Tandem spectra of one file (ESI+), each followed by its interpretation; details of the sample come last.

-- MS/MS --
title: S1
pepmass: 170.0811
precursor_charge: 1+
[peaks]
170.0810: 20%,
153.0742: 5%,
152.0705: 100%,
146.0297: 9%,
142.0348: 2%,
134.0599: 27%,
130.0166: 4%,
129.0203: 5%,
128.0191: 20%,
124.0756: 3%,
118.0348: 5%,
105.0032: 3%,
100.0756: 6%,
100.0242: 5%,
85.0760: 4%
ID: Ion C8H12NO3+, likely [M+H]+ of C8H11NO3; structure open. This scan alone may not settle the call. Confidence 0.90. RT 21 s.
Assigned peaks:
- m/z 100.0756 C5H10NO+ (C3H2O2 lost)
- m/z 134.0599 C8H8NO+ (2 H2O lost)
- m/z 152.0705 C8H10NO2+ (H2O lost)
- m/z 170.0810 C8H12NO3+ (precursor)

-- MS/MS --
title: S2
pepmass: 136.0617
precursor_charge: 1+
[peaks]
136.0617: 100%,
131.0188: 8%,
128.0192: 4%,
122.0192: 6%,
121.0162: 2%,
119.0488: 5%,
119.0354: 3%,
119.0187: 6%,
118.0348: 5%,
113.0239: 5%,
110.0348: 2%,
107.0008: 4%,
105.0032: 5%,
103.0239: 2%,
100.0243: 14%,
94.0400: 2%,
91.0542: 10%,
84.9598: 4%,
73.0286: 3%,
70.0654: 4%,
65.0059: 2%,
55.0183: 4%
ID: Ion formula probably C5H6N5+. RT 19 s.

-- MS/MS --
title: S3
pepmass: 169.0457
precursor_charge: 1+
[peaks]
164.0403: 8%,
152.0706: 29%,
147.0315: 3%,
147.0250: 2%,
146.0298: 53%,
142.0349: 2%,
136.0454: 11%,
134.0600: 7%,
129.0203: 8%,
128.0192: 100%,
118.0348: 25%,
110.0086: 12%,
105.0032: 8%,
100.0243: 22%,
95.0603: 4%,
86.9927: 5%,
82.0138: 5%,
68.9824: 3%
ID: Likely magnesium adduct ion: MgC5H9N2O3+. Confidence 0.93. RT 19 s.

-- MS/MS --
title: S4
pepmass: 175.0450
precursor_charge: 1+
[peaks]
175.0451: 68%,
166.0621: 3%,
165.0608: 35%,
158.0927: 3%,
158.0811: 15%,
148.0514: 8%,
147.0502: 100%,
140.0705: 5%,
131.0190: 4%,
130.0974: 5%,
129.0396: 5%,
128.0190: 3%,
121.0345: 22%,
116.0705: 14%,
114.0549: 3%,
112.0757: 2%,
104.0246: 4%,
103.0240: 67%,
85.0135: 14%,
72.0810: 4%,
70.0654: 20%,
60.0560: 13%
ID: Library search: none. No confident formula. Mass differences fit CO to 147.0502. RT 20 s.

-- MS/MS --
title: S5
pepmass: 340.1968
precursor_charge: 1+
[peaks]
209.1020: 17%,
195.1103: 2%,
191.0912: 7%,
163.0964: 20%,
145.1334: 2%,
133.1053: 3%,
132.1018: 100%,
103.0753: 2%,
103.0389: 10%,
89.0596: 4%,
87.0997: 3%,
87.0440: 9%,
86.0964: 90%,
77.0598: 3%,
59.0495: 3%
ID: Ion formula probably C14H30NO8+. Confidence 0.66. RT 23 s.
Assigned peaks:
- m/z 86.0964 C5H12N+
- m/z 87.0440 C4H7O2+
- m/z 103.0389 C4H7O3+
- m/z 132.1018 C6H14NO2+
- m/z 163.0964 C7H15O4+
- m/z 191.0912 C8H15O5+
- m/z 209.1020 C8H17O6+

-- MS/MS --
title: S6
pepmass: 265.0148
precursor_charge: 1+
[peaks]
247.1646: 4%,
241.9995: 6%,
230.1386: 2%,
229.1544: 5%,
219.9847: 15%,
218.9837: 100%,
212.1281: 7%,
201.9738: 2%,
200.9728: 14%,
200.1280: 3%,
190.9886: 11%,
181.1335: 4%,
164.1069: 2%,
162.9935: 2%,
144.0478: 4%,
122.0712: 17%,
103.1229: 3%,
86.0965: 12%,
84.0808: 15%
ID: Likely metal adduct ion. Confidence 0.66. RT 19 s.

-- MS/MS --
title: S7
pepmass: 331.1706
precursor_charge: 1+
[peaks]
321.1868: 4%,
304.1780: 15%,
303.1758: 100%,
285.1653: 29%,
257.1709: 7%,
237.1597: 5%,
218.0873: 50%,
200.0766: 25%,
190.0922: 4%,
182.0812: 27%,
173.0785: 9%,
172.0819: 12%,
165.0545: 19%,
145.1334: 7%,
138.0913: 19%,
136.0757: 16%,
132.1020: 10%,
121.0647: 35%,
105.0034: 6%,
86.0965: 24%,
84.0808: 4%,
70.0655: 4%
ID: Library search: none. No confident formula. Mass differences fit CO to 303.1758, CH2O2 to 285.1653. Fragments with one fitting formula: 132.1020 C6H14NO2+, 121.0647 C8H9O+, 86.0965 C5H12N+. Commonly read as 86.0965 (leucine or isoleucine immonium), though other structures fit. RT 24 s.

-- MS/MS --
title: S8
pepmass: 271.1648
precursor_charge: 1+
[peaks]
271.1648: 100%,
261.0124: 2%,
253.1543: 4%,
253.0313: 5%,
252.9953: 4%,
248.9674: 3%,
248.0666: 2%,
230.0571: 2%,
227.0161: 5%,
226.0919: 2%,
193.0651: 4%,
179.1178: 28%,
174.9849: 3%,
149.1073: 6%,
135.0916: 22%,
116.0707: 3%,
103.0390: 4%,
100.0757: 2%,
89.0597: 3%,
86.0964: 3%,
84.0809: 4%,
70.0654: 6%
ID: Ion formula probably C13H23N2O4+. Confidence 0.58. RT 24 s.
Assigned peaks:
- m/z 70.0654 C4H8N+
- m/z 84.0809 C5H10N+
- m/z 86.0964 C5H12N+
- m/z 89.0597 C4H9O2+
- m/z 100.0757 C5H10NO+
- m/z 103.0390 C4H7O3+
- m/z 116.0707 C5H10NO2+
- m/z 135.0916 C8H11N2+
- m/z 149.1073 C9H13N2+
- m/z 179.1178 C10H15N2O+ (C3H8O3 lost)
- m/z 253.1543 C13H21N2O3+ (H2O lost)
- m/z 271.1648 C13H23N2O4+ (precursor)

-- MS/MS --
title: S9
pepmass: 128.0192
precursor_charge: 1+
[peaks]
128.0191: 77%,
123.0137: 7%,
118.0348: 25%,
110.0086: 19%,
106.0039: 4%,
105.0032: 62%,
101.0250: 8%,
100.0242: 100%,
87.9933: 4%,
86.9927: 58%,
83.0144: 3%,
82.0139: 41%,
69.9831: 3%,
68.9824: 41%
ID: Likely magnesium adduct ion: MgC3H6NO3+. Confidence 0.73. RT 18 s.

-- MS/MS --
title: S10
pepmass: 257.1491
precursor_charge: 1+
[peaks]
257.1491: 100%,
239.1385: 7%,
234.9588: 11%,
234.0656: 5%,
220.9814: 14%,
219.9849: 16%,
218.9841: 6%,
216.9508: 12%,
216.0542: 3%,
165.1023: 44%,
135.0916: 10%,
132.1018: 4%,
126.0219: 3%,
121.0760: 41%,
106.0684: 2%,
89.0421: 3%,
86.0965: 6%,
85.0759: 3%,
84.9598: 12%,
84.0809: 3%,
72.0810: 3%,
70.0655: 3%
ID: Ion formula probably C12H21N2O4+. This scan alone may not settle the call. Confidence 0.73. RT 22 s.
Assigned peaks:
- m/z 70.0655 C4H8N+
- m/z 72.0810 C4H10N+
- m/z 84.0809 C5H10N+
- m/z 85.0759 C4H9N2+
- m/z 86.0965 C5H12N+
- m/z 121.0760 C7H9N2+
- m/z 132.1018 C6H14NO2+
- m/z 135.0916 C8H11N2+
- m/z 165.1023 C9H13N2O+ (C3H8O3 lost)
- m/z 239.1385 C12H19N2O3+ (H2O lost)
- m/z 257.1491 C12H21N2O4+ (precursor)
Candidates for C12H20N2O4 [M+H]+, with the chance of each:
- 3-[3-amino-N-(2,3-dihydroxypropyl)anilino]propane-1,2-diol, Nc1cccc(N(CC(O)CO)CC(O)CO)c1, p=14%
- 3-[4-amino-N-(2,3-dihydroxypropyl)anilino]propane-1,2-diol, Nc1ccc(N(CC(O)CO)CC(O)CO)cc1, p=10%
- other, p=76%

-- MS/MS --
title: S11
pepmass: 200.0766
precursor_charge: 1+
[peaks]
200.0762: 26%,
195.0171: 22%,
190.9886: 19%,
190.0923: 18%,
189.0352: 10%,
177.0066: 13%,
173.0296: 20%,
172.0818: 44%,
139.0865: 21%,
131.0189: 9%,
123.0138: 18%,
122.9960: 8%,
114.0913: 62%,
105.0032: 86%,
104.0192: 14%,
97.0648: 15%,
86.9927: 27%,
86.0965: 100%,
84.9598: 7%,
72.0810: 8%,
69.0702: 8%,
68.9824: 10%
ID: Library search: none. No confident formula. Mass differences fit CO to 172.0818. RT 19 s.

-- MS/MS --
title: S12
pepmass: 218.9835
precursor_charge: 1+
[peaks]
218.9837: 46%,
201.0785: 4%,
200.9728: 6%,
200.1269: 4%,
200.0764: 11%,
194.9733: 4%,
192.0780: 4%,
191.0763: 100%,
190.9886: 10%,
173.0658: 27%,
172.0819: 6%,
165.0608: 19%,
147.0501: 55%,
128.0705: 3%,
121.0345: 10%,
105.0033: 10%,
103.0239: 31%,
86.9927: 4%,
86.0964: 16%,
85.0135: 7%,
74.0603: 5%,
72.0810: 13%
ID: Ion formula probably C7H4N2NaO3S+. The call may need more than this one scan. Much of the strong signal is not assigned to this ion. RT 20 s.

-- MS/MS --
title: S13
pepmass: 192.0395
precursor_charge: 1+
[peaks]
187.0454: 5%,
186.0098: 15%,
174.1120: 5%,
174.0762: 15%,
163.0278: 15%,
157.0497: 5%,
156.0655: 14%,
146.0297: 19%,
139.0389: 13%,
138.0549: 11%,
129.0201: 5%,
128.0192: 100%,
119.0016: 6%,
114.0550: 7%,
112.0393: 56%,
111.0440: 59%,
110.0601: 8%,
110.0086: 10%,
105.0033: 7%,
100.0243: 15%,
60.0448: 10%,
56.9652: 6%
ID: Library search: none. No confident formula. Fragments with one fitting formula: 157.0497 C7H9O4+, 139.0389 C7H7O3+, 114.0550 C5H8NO2+, 112.0393 C5H6NO2+, 60.0448 C2H6NO+. RT 18 s.

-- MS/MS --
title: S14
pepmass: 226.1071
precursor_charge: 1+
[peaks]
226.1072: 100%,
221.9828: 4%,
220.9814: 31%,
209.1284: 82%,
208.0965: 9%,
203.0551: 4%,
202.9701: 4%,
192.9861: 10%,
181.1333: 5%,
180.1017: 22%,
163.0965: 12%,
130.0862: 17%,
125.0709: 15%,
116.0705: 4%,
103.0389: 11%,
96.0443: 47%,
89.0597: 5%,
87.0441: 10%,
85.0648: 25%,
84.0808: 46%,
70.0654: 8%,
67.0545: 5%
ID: Ion formula probably C11H16NO4+. Confidence 0.85. RT 22 s.
Assigned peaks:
- m/z 67.0545 C5H7+
- m/z 70.0654 C4H8N+
- m/z 84.0808 C5H10N+
- m/z 85.0648 C5H9O+
- m/z 87.0441 C4H7O2+
- m/z 89.0597 C4H9O2+
- m/z 96.0443 C5H6NO+
- m/z 103.0389 C4H7O3+
- m/z 116.0705 C5H10NO2+
- m/z 130.0862 C6H12NO2+ (C5H4O2 lost)
- m/z 180.1017 C10H14NO2+ (CH2O2 lost)
- m/z 208.0965 C11H14NO3+ (H2O lost)
- m/z 226.1072 C11H16NO4+ (precursor)

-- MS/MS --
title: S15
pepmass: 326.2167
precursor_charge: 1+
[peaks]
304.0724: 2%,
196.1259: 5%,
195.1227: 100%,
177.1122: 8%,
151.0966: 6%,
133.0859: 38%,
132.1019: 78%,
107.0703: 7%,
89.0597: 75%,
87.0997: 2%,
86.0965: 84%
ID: Ion formula probably C14H32NO7+. Another ion of the same compound would help confirm this. Confidence 0.65. RT 23 s.
Assigned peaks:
- m/z 86.0965 C5H12N+
- m/z 89.0597 C4H9O2+
- m/z 107.0703 C4H11O3+
- m/z 132.1019 C6H14NO2+
- m/z 151.0966 C6H15O4+
- m/z 177.1122 C8H17O4+
- m/z 195.1227 C8H19O5+

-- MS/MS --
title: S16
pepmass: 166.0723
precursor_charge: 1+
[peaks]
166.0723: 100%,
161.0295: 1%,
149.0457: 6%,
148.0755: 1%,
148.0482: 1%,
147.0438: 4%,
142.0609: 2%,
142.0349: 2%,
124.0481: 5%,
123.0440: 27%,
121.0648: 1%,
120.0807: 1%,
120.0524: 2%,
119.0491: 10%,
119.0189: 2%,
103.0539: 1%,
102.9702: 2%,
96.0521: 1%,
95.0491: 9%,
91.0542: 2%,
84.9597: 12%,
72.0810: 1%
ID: Ion formula probably C6H8N5O+. RT 22 s.

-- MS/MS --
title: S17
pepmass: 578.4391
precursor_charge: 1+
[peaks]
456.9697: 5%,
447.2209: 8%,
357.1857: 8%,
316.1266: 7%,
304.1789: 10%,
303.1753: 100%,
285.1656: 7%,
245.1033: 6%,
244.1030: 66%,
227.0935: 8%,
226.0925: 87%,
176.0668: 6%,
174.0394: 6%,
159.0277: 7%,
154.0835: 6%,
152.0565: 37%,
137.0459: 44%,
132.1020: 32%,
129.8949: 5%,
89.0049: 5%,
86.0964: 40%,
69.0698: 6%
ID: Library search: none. No confident formula. Fragments with one fitting formula: 137.0459 C5H5N4O+, 132.1020 C6H14NO2+, 86.0964 C5H12N+, 69.0698 C5H9+. Commonly read as 86.0964 (leucine or isoleucine immonium), though other structures fit. RT 22 s.

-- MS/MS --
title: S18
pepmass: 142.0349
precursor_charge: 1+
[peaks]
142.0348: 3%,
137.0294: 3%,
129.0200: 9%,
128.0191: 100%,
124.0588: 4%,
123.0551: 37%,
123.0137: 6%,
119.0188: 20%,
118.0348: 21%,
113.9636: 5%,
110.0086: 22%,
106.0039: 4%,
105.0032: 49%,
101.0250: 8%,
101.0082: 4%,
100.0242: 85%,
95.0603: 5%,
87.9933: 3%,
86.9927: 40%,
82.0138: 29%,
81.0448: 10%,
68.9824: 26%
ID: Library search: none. No confident formula. Mass differences fit CH4O to 110.0086, C2H2O to 100.0242, C2H4O2 to 82.0138. RT 18 s.

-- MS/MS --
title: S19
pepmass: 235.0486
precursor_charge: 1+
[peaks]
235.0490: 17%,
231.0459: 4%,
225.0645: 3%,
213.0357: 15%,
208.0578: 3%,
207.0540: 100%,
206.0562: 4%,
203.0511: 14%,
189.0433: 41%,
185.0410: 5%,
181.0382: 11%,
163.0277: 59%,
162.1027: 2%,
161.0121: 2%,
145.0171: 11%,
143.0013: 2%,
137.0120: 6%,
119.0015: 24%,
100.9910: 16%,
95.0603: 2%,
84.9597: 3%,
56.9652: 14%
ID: Likely metal adduct ion. Confidence 0.90. RT 23 s.

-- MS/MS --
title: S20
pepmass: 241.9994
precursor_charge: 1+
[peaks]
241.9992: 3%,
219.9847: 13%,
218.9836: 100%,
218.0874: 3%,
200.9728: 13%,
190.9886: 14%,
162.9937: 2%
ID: Likely inorganic or metal-containing ion. Confidence 0.80. RT 19 s.

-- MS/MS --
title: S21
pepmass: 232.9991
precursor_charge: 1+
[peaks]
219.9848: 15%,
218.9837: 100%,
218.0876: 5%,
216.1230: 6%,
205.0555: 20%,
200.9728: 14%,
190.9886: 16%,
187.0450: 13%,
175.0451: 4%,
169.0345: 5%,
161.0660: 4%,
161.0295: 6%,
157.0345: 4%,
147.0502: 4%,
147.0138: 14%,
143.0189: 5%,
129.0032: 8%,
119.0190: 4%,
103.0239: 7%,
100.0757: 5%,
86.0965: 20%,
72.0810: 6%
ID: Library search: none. No confident formula. Mass differences fit CH4O to 200.9728, C2H2O to 190.9886. RT 20 s.

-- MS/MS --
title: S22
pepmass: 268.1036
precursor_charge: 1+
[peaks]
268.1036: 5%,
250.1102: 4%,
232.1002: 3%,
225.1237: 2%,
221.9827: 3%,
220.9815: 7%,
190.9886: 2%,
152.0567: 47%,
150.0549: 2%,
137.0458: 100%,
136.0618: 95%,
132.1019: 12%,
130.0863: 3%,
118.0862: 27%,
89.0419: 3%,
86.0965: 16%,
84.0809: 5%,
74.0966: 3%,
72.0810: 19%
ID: [M+H]+ of C10H13N5O4, probably Adenosine, Nc1ncnc2c1ncn2C1OC(CO)C(O)C1O. Confidence 0.76. RT 22 s.
Assigned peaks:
- m/z 72.0810 C4H10N+
- m/z 84.0809 C5H10N+
- m/z 136.0618 C5H6N5+ protonated adenine
- m/z 137.0458 C5H5N4O+
- m/z 152.0567 C5H6N5O+
- m/z 268.1036 C10H14N5O4+ (precursor)
Candidates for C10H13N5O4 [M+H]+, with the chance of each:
- Adenosine, Nc1ncnc2c1ncn2C1OC(CO)C(O)C1O, p=76%
- other, p=24%

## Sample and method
Organism: Homo sapiens
MS platform: Q Exactive
Study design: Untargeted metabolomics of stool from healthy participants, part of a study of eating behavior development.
Method: C18 RP-UHPLC, Q Exactive, positive mode
Clinical group: healthy
Material: stool
Extract: ethanol-water (9:1)
Study: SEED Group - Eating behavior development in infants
